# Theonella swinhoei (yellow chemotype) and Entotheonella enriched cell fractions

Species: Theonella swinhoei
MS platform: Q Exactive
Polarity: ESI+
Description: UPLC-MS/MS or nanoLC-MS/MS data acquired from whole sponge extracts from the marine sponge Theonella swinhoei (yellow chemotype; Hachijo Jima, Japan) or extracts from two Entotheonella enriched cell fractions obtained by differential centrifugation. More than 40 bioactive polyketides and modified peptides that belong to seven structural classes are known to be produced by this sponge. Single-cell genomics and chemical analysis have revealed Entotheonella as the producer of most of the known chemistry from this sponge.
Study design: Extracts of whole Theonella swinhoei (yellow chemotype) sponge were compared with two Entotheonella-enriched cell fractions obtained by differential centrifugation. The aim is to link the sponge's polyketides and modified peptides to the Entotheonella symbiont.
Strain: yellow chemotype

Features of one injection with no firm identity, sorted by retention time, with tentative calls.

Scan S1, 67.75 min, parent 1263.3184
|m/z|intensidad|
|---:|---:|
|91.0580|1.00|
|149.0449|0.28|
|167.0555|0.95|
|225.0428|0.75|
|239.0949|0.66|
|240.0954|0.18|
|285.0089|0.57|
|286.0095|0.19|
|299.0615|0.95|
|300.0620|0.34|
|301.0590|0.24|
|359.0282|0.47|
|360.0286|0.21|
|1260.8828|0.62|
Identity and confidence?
Likely siloxane background ion.

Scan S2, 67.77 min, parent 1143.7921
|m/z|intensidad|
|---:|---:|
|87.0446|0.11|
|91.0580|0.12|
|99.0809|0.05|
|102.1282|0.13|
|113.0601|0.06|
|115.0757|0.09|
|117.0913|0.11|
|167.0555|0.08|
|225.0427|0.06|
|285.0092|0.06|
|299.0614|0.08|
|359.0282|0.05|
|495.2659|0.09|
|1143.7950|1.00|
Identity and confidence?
By mass alone: 102.1282 C6H16N+, 87.0446 C4H7O2+. No formula scored well. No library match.

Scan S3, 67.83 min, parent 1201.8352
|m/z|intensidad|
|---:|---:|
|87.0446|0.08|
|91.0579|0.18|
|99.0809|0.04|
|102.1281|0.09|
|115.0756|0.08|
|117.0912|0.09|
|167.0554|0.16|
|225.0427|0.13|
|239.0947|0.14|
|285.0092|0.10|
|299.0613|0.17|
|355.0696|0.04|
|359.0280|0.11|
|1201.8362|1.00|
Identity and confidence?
Likely siloxane background ion.

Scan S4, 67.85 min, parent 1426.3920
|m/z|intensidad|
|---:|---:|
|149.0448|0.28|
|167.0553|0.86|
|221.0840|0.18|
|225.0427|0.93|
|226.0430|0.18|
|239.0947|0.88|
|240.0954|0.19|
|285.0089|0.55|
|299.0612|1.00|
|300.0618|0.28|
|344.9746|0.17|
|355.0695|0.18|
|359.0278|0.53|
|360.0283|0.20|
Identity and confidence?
Likely siloxane background ion.

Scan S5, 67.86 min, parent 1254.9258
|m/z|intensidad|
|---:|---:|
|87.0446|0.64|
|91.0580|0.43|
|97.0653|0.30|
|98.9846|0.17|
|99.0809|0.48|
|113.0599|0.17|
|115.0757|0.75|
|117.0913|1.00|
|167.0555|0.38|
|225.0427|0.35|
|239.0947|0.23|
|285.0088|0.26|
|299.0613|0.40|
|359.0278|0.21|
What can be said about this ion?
Tentative composition C63H132NO22+. The call may need more than this one scan.

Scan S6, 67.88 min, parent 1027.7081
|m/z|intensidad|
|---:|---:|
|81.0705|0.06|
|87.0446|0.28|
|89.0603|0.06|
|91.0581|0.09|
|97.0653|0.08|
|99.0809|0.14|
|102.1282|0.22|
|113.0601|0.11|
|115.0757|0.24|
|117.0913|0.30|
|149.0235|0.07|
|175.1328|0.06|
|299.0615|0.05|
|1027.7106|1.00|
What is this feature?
Peaks explained: 117.0913 C6H13O2+, 115.0757 C6H11O2+, 87.0446 C4H7O2+. Tentative composition C51H104NaO18+.

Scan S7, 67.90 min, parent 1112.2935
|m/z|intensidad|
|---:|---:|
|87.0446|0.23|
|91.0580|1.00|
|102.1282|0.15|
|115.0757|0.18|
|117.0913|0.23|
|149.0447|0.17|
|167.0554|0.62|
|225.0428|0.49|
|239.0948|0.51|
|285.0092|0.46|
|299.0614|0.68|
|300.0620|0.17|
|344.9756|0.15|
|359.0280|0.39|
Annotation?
Likely siloxane background ion.

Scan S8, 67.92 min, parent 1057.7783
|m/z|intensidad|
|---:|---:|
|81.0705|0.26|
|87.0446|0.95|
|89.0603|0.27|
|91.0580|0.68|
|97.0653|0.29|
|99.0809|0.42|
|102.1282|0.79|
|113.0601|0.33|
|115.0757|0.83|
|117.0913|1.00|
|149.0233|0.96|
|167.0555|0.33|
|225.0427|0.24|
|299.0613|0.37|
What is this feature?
By mass alone: 102.1282 C6H16N+, 89.0603 C4H9O2+, 87.0446 C4H7O2+, 81.0705 C6H9+. No formula scored well. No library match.
